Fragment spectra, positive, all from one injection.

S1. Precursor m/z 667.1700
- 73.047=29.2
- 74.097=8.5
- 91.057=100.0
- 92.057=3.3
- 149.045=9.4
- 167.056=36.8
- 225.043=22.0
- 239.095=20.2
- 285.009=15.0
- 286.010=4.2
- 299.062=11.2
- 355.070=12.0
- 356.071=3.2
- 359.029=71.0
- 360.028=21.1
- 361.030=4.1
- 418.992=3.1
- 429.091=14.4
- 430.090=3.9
Reads as siloxane background ion. Eluted at 1.8 min.

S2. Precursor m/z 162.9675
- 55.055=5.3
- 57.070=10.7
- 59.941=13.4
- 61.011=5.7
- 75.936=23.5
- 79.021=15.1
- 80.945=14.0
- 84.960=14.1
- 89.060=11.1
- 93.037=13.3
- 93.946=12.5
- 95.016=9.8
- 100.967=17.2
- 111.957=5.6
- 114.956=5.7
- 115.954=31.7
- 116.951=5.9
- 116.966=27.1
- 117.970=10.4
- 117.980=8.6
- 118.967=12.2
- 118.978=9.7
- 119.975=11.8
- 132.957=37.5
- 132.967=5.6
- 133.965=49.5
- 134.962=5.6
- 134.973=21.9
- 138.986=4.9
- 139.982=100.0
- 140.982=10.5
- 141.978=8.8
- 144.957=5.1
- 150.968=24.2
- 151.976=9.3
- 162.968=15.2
Reads as inorganic or metal-containing ion. Eluted at 1.8 min.

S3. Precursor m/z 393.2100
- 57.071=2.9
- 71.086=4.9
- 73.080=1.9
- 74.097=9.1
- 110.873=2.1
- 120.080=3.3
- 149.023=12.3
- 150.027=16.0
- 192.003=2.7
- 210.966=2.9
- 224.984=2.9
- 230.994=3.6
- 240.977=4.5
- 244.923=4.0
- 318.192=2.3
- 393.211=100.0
Fragments with one fitting formula: 120.080 C8H10N+, 74.097 C4H12N+, 71.086 C5H11+, 57.071 C4H9+. Often a marker: 120.080 (phenylalanine immonium); isomers are possible. Eluted at 1.9 min.

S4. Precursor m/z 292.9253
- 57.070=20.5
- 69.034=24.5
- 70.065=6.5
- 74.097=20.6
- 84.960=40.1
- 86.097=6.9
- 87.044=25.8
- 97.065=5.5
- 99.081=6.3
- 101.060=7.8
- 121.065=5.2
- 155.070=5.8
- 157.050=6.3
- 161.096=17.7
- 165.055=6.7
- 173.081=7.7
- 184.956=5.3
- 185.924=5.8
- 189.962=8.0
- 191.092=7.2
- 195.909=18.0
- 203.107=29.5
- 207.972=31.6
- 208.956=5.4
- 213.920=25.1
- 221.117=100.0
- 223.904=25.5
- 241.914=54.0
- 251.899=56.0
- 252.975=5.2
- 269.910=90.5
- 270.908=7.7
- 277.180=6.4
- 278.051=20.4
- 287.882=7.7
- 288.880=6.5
Fragments with one fitting formula: 87.044 C4H7O2+, 86.097 C5H12N+, 74.097 C4H12N+, 70.065 C4H8N+, 69.034 C4H5O+, 57.070 C4H9+. Eluted at 1.9 min.

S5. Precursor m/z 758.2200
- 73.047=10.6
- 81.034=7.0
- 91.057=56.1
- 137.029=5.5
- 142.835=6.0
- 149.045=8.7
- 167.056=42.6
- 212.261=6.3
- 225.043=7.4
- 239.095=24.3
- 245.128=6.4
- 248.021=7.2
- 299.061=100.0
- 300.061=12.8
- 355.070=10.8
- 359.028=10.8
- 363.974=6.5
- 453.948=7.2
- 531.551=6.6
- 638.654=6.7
Reads as siloxane background ion. Eluted at 1.9 min.

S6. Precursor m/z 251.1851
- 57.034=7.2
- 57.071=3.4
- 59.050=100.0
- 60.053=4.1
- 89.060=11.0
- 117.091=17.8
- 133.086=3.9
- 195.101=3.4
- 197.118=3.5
[M+H]+ of C12H26O5; best candidate, uncertain: Tetrapropylene glycol, CC(O)COC(C)COC(C)COC(C)CO. Eluted at 1.9 min.
Peak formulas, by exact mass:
57.034 C3H5O+
59.050 C3H7O+
89.060 C4H9O2+
117.091 C6H13O2+
Chance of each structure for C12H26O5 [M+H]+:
0.51 Tetrapropylene glycol, CC(O)COC(C)COC(C)COC(C)CO
0.07 CC(O)COCC(C)OC(C)COCC(C)O
0.06 1-[2-[2-(2-hydroxypropoxy)propoxy]propoxy]propan-2-ol, CC(O)COCC(C)OCC(C)OCC(C)O
0.04 3-[3-[3-(3-hydroxypropoxy)propoxy]propoxy]propan-1-ol, OCCCOCCCOCCCOCCCO
0.32 not listed

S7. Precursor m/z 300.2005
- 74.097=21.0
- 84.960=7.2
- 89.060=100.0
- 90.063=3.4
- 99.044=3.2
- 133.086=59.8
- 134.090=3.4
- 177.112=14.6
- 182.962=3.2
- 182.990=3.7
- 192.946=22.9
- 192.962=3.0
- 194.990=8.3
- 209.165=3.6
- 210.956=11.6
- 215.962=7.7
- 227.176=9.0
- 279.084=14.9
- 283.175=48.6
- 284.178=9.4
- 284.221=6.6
Best ion formula, uncertain: C12H30NO7+. This scan alone may not settle the call. Eluted at 2.0 min.
Peak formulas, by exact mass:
89.060 C4H9O2+
133.086 C6H13O3+
283.175 C12H27O7+

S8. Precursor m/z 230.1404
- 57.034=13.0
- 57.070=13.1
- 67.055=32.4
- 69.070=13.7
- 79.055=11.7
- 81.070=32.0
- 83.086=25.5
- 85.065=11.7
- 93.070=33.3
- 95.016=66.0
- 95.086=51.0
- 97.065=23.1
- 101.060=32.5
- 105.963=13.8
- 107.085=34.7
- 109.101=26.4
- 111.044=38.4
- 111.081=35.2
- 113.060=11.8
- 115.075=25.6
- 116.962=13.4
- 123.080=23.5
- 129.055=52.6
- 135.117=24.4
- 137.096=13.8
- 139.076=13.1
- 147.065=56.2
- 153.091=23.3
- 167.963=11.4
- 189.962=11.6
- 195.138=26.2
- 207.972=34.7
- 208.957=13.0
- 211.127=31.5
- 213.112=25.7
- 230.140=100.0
Best ion formula, uncertain: C11H20NO4+. This spectrum alone may not be enough to confirm it. Eluted at 2.0 min.
Peak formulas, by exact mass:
57.034 C3H5O+
57.070 C4H9+
67.055 C5H7+
69.070 C5H9+
79.055 C6H7+
81.070 C6H9+
83.086 C6H11+
85.065 C5H9O+
93.070 C7H9+
95.086 C7H11+
97.065 C6H9O+
101.060 C5H9O2+
107.085 C8H11+
109.101 C8H13+
111.044 C6H7O2+
111.081 C7H11O+
113.060 C6H9O2+
115.075 C6H11O2+
123.080 C8H11O+
129.055 C6H9O3+
135.117 C10H15+
137.096 C9H13O+
139.076 C8H11O2+
147.065 C6H11O4+
153.091 C9H13O2+
213.112 C11H17O4+
230.140 C11H20NO4+ precursor

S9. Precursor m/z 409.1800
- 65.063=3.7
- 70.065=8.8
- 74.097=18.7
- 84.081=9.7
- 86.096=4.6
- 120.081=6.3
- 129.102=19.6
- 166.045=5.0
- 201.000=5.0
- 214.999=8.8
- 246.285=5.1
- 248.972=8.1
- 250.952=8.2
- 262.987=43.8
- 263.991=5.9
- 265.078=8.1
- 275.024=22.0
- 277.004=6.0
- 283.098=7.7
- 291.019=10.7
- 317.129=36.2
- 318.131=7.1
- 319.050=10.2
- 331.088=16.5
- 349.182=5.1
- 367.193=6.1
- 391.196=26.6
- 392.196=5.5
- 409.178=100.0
Fragments with one fitting formula: 120.081 C8H10N+, 86.096 C5H12N+, 84.081 C5H10N+, 74.097 C4H12N+, 70.065 C4H8N+. Often a marker: 84.081 (lysine or pipecolate immonium), 70.065 (proline immonium); isomers are possible. Eluted at 2.0 min.

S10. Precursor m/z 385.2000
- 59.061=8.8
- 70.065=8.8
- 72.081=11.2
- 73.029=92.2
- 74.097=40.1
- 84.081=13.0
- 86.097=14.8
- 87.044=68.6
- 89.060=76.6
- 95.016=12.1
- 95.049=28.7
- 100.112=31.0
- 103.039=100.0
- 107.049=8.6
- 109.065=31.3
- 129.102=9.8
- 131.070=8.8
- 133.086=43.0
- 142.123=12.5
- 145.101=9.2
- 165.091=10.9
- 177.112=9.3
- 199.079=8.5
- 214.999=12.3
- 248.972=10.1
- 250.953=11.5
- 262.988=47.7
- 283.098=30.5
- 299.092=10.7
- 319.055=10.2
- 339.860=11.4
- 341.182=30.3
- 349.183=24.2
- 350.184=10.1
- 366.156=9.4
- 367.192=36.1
Fragments with one fitting formula: 145.101 C11H13+, 103.039 C4H7O3+, 100.112 C6H14N+, 89.060 C4H9O2+, 87.044 C4H7O2+, 86.097 C5H12N+, 84.081 C5H10N+, 74.097 C4H12N+, 73.029 C3H5O2+, 72.081 C4H10N+, 70.065 C4H8N+, 59.061 C2H7N2+. Often a marker: 89.060 (polyethylene glycol unit); isomers are possible. Eluted at 2.0 min.

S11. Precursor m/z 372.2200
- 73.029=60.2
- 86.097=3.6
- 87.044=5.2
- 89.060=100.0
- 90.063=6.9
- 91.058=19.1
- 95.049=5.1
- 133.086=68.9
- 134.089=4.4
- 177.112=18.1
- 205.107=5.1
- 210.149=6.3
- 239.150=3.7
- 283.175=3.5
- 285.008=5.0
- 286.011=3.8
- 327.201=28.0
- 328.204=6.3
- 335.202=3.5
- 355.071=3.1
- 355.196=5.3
Ranked ion formulas (unconfirmed): C19H34NO4S+ 0.79. If C19H34NO4S+: fragment formulas: 355.196 C19H31O4S+, 327.201 C18H31O3S+, 210.149 C12H20NO2+, 95.049 C6H7O+, 91.058 C4H11S+, 87.044 C4H7O2+, 73.029 C3H5O2+. Eluted at 2.0 min.

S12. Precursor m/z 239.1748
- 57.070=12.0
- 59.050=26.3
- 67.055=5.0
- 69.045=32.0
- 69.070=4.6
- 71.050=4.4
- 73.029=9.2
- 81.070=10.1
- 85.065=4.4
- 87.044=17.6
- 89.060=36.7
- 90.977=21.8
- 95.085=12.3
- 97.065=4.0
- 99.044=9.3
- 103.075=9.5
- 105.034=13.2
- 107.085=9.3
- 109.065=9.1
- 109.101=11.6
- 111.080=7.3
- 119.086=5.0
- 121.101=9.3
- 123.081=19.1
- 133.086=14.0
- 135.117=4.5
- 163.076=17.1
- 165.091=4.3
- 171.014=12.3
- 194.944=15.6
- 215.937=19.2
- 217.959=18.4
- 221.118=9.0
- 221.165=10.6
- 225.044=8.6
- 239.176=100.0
Best ion formula, uncertain: C13H23N2O2+. This spectrum alone may not be enough to confirm it. Eluted at 2.0 min.
Peak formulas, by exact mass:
57.070 C4H9+
59.050 C3H7O+
67.055 C5H7+
69.045 C3H5N2+
69.070 C5H9+
73.029 C3H5O2+
81.070 C6H9+
85.065 C5H9O+
87.044 C4H7O2+
95.085 C7H11+
97.065 C6H9O+
99.044 C5H7O2+
103.075 C5H11O2+
105.034 C7H5O+
107.085 C8H11+
109.065 C7H9O+
109.101 C8H13+
111.080 C7H11O+
119.086 C9H11+
121.101 C9H13+
123.081 C8H11O+
135.117 C10H15+
165.091 C10H13O2+
221.165 C13H21N2O+
239.176 C13H23N2O2+ precursor

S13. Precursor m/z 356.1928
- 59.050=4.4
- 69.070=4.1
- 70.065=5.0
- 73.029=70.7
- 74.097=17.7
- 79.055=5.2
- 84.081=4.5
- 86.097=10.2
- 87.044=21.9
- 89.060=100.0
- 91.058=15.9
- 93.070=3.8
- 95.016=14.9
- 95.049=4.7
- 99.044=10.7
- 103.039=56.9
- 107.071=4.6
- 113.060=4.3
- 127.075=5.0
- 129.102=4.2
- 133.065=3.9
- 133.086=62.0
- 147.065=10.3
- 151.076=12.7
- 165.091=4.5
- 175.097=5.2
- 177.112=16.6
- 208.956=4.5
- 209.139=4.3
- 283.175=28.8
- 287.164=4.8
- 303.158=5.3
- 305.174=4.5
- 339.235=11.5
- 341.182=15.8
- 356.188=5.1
Best ion formula, uncertain: C14H30NO9+. Eluted at 2.0 min.
Peak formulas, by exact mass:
59.050 C3H7O+
69.070 C5H9+
73.029 C3H5O2+
79.055 C6H7+
87.044 C4H7O2+
89.060 C4H9O2+
95.049 C6H7O+
99.044 C5H7O2+
103.039 C4H7O3+
107.071 C4H11O3+
113.060 C6H9O2+
127.075 C7H11O2+
133.086 C6H13O3+
147.065 C6H11O4+
151.076 C9H11O2+
165.091 C10H13O2+
175.097 C8H15O4+
177.112 C8H17O4+
209.139 C9H21O5+
283.175 C12H27O7+
356.188 C14H30NO9+ precursor
Chance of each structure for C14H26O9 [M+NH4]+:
0.42 O=C(O)CCOCCOCCOCCOCCOCCC(=O)O
0.58 not listed

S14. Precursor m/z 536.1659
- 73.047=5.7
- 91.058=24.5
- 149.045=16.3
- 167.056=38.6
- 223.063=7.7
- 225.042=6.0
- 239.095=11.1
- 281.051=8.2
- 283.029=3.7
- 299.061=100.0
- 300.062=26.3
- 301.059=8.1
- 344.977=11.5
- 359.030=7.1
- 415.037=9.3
Reads as siloxane background ion. Eluted at 2.0 min.

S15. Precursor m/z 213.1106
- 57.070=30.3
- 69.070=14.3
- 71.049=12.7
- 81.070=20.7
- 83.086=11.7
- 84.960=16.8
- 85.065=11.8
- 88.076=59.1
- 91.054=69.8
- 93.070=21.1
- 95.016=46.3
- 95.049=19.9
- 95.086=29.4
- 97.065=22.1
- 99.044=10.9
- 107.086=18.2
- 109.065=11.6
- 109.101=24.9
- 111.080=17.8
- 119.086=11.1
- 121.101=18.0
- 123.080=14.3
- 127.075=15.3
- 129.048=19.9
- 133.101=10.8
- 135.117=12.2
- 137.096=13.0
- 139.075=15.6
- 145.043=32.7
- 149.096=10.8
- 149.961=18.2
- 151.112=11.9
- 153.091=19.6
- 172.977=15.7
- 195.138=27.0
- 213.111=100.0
Fragments with one fitting formula: 137.096 C9H13O+, 135.117 C10H15+, 133.101 C10H13+, 121.101 C9H13+, 119.086 C9H11+, 109.101 C8H13+, 107.086 C8H11+, 95.086 C7H11+, 93.070 C7H9+, 91.054 C7H7+, 88.076 C4H10NO+, 83.086 C6H11+, 81.070 C6H9+, 71.049 C4H7O+, 69.070 C5H9+, 57.070 C4H9+. Often a marker: 91.054 (benzyl or tropylium); isomers are possible. Eluted at 2.1 min.

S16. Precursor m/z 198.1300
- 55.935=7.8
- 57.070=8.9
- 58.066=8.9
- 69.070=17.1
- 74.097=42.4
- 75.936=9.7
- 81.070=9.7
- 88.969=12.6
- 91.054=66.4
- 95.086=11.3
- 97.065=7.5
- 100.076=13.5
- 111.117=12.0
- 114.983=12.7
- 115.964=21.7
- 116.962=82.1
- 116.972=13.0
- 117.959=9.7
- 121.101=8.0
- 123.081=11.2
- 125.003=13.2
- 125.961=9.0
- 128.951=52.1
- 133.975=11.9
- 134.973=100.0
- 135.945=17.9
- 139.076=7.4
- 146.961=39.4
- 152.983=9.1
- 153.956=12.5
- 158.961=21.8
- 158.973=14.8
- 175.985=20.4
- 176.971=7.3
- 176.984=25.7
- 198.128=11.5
Fragments with one fitting formula: 121.101 C9H13+, 111.117 C8H15+, 95.086 C7H11+, 81.070 C6H9+, 74.097 C4H12N+, 69.070 C5H9+, 58.066 C3H8N+, 57.070 C4H9+. Eluted at 2.1 min.

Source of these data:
Mass spectrometer: Q Exactive
Preparation in this study: Thermo Vanquish UHPLC coupled to Q Exactive, data-dependent acquisition, positive ionisation mode.
Study design: Data set from a Q Exactive LC-MS/MS study of a cyclic peptide natural product, 94NPD2, which is similar to veraguamides. The runs include the sample, related fraction, blanks and a standard mix; no comparison between biological conditions is designed.
Method: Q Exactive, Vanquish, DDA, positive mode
Dataset: cyclic peptide 94NPD2 - positive mode
Tags: gnps
